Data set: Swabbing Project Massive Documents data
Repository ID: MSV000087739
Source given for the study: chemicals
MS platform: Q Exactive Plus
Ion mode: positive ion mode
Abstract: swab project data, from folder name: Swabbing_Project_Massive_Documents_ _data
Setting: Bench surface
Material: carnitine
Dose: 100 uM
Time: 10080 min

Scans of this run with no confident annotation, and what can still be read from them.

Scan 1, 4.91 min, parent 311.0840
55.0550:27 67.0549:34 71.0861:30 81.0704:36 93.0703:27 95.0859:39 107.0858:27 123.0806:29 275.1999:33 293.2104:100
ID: Small ions: 107.0858 C8H11+, 95.0859 C7H11+, 93.0703 C7H9+, 81.0704 C6H9+, 71.0861 C5H11+, 67.0549 C5H7+, 55.0550 C4H7+.

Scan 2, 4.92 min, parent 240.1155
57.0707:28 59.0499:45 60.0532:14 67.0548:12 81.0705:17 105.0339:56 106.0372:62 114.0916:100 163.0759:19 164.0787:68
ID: Tentative composition C13H19ClNO+. A better scan would help confirm this.

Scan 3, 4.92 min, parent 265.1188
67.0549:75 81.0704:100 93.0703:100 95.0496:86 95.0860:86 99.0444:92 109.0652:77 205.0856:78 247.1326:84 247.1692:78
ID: Ion C13H17N2O4+, likely [M+H]+ of C13H16N2O4; structure open. A better scan would help confirm this.
